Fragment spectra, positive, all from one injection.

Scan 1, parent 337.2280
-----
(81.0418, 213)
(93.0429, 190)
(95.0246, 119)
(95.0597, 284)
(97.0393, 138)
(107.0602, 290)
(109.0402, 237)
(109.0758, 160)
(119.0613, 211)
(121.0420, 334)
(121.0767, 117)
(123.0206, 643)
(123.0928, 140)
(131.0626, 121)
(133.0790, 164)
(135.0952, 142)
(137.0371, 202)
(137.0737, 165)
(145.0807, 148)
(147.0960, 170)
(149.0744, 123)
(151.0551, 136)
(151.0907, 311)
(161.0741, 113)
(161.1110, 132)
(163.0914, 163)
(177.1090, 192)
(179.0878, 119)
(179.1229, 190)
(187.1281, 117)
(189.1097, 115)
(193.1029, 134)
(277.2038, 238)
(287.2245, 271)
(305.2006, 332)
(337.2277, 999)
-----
Neutral losses: CH4O to 305.2006. Fragments with one fitting formula: 151.0551 C12H7+, 109.0758 C6H9N2+, 107.0602 C6H7N2+, 97.0393 C4H5N2O+, 95.0597 C5H7N2+. Elutes at 5.2 min.

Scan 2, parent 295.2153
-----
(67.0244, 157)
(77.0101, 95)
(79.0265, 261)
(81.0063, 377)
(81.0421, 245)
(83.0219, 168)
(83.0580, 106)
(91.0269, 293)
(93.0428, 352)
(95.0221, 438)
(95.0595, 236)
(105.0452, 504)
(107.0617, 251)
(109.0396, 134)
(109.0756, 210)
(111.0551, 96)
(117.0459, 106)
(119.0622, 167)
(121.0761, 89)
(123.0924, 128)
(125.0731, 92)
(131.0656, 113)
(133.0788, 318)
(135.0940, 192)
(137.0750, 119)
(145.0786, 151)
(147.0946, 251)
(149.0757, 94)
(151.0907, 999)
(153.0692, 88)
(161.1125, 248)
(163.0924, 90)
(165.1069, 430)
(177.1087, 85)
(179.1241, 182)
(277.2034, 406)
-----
Neutral losses: H2O to 277.2034. Fragments with one fitting formula: 123.0924 C7H11N2+, 121.0761 C7H9N2+, 109.0756 C6H9N2+, 105.0452 C6H5N2+, 95.0595 C5H7N2+. Elutes at 5.2 min.

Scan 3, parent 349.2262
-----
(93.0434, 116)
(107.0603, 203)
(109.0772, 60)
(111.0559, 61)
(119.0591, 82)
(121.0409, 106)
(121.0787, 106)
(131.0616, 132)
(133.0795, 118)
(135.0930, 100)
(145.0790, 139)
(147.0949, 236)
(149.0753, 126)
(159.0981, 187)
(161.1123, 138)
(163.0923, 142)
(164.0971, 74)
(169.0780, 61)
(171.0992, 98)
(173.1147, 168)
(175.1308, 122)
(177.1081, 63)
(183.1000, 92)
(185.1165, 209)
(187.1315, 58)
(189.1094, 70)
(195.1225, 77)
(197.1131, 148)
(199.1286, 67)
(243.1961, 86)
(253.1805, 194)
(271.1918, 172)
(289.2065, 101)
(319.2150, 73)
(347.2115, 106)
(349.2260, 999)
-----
Neutral losses: CH2O to 319.2150. Fragments with one fitting formula: 111.0559 C5H7N2O+, 107.0603 C6H7N2+. Elutes at 5.3 min.

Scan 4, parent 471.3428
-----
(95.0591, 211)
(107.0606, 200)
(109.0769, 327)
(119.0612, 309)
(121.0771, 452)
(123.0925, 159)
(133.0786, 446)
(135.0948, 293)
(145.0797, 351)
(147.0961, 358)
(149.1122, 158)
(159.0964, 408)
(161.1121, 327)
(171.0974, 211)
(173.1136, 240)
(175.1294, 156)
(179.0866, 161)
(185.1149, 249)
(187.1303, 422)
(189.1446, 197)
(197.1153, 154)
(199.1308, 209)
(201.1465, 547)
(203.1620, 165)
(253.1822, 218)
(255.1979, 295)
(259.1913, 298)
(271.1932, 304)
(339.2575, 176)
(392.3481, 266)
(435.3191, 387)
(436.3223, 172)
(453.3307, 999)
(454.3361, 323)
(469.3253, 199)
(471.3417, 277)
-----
Neutral losses: H2O to 453.3307, 2 H2O to 435.3191. Fragments with one fitting formula: 123.0925 C7H11N2+, 109.0769 C6H9N2+, 107.0606 C6H7N2+. Elutes at 5.3 min.

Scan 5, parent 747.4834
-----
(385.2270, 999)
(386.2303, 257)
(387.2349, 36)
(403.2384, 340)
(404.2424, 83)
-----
Ion formula C44H68NaO8+; adduct and structure open. Some main peaks are unassigned, so the spectrum may be mixed. Elutes at 5.3 min.

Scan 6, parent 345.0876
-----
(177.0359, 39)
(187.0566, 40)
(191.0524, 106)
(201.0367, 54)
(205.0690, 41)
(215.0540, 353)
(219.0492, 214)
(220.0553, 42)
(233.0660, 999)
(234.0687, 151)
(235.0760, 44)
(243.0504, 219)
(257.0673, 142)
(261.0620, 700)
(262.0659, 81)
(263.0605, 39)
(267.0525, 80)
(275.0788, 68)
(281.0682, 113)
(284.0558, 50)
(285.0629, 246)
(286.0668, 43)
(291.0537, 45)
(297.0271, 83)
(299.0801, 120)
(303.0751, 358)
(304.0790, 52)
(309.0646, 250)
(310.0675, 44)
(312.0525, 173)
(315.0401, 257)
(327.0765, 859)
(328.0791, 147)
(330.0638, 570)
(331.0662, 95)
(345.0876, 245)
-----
Neutral losses: H2O to 327.0765, 2 H2O to 309.0646, C2H2O to 303.0751, CH2O2 to 299.0801. Candidate ion formulas, none certain: C12H17N4O6S+, score 0.32. Elutes at 5.4 min.

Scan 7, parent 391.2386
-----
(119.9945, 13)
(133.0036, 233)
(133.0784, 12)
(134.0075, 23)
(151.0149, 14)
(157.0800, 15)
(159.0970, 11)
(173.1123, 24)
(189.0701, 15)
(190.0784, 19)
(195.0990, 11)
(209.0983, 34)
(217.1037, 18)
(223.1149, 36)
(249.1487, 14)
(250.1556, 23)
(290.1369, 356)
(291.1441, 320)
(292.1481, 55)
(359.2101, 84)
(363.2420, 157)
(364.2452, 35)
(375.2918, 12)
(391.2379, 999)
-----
Neutral losses: CO to 363.2420, CH4O to 359.2101. Elutes at 5.4 min.

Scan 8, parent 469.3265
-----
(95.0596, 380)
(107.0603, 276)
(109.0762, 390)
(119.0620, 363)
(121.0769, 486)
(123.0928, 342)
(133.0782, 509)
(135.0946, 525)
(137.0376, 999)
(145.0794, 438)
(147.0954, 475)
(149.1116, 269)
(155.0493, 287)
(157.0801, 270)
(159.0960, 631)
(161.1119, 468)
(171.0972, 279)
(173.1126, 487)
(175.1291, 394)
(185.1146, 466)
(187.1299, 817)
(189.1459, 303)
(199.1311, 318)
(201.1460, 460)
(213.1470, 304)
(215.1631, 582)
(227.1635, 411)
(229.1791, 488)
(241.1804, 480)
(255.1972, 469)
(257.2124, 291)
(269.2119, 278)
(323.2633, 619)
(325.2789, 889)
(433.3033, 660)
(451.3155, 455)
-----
Neutral losses: H2O to 451.3155, 2 H2O to 433.3033. Fragments with one fitting formula: 109.0762 C6H9N2+, 107.0603 C6H7N2+, 95.0596 C5H7N2+. Elutes at 5.6 min.

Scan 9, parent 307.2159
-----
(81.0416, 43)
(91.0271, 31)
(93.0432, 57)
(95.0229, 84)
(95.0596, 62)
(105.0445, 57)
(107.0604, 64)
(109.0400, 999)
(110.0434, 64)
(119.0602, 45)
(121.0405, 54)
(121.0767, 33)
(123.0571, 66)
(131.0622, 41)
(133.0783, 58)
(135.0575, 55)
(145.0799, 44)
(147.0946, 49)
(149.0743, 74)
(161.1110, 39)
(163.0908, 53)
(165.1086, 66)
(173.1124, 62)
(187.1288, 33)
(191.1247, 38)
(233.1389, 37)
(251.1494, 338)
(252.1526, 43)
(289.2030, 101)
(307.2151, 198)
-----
Fragments with one fitting formula: 107.0604 C6H7N2+, 105.0445 C6H5N2+, 95.0596 C5H7N2+. Elutes at 5.6 min.

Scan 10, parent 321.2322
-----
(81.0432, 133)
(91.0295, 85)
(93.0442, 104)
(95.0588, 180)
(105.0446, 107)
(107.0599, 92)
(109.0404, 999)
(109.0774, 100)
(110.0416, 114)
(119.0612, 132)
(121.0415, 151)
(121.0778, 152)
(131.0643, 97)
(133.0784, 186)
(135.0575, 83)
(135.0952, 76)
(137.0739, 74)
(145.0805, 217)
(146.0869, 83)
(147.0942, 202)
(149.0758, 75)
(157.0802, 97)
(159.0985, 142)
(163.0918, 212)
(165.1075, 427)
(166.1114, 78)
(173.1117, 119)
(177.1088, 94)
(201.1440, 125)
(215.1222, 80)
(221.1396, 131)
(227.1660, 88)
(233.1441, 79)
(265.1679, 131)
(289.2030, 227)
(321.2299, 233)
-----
Neutral losses: C4H8 to 265.1679. Fragments with one fitting formula: 107.0599 C6H7N2+, 105.0446 C6H5N2+, 93.0442 C5H5N2+, 91.0295 C5H3N2+. Elutes at 5.6 min.

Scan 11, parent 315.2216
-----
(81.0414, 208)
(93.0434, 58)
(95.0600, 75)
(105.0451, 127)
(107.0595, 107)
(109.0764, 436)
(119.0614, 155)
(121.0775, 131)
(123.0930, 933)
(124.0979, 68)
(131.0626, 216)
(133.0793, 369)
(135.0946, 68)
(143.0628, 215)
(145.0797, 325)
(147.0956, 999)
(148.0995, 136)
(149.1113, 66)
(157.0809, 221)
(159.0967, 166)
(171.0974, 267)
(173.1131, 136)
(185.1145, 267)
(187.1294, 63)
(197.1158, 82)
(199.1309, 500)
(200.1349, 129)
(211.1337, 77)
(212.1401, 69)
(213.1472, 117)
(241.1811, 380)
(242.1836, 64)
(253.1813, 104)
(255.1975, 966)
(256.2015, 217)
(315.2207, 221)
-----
Fragments with one fitting formula: 109.0764 C6H9N2+, 107.0595 C6H7N2+, 105.0451 C6H5N2+, 95.0600 C5H7N2+. Elutes at 5.6 min.

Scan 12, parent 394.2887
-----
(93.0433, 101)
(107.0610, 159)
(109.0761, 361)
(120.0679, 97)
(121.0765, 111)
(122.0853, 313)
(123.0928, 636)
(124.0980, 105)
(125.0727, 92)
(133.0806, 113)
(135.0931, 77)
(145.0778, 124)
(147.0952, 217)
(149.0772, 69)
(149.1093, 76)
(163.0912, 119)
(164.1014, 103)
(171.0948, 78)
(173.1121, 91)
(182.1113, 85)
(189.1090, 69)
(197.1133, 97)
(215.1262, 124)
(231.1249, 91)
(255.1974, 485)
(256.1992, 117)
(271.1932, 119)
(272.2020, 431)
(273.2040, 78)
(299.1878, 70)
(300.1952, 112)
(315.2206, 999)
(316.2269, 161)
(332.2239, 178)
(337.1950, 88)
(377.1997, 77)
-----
Fragments with one fitting formula: 121.0765 C7H9N2+, 109.0761 C6H9N2+. Elutes at 5.6 min.

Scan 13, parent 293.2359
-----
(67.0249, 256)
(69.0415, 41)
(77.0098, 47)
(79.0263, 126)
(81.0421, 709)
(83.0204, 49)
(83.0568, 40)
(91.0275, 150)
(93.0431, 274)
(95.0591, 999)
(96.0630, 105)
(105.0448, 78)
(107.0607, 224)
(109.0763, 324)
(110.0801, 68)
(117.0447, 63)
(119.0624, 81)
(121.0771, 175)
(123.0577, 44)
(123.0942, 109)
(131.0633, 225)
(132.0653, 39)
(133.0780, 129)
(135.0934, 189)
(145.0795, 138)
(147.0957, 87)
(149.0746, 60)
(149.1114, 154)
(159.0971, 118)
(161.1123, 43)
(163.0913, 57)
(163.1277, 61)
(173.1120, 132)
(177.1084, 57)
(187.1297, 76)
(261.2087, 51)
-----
Fragments with one fitting formula: 107.0607 C6H7N2+. Elutes at 5.7 min.

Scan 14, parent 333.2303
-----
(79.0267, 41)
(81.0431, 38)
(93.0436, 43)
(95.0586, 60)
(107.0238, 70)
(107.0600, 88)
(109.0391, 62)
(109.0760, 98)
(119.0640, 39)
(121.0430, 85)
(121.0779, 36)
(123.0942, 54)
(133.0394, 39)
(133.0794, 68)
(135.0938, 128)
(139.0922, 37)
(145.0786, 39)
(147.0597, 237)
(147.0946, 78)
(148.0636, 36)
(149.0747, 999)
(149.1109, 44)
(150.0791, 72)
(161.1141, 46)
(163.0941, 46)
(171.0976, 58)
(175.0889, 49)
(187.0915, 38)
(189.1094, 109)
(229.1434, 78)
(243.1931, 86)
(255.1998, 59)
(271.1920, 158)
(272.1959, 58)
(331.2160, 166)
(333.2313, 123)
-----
Fragments with one fitting formula: 109.0760 C6H9N2+, 109.0391 C5H5N2O+, 107.0600 C6H7N2+. Elutes at 5.7 min.

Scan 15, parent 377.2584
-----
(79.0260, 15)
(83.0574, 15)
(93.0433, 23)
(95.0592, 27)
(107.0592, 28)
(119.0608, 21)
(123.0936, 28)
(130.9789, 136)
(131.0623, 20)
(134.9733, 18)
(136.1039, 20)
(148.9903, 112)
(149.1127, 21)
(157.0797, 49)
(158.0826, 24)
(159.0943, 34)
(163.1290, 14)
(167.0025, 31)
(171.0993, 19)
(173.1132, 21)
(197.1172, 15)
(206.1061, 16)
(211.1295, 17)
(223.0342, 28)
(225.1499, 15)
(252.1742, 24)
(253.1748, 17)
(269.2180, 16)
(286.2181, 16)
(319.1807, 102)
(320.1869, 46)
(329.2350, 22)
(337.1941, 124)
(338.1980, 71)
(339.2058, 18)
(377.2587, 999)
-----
Fragments with one fitting formula: 119.0608 C7H7N2+. Elutes at 5.7 min.

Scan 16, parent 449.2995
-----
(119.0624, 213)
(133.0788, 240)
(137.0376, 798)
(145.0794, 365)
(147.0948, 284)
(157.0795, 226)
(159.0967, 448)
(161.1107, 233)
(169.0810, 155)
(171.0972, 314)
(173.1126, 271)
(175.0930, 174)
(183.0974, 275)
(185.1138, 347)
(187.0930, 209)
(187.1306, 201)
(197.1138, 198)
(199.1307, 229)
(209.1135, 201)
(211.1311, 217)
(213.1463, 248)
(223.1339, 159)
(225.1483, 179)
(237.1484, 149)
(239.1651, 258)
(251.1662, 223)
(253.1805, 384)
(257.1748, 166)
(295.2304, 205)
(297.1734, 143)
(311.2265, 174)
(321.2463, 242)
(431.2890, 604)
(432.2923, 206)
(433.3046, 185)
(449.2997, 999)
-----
Neutral losses: H2O to 431.2890. Elutes at 5.7 min.

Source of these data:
Species named by the depositors: Several mushrooms species
MS platform: impact HD
Study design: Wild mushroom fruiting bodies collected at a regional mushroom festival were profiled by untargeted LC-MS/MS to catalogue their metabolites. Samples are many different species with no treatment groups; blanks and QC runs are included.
Sample: setting: wild collected, mushroom festival, rural; material: mushroom fruiting body tissue; extract: methanol
Dataset: Mount Pisgah Mushrooms 2019 Samples
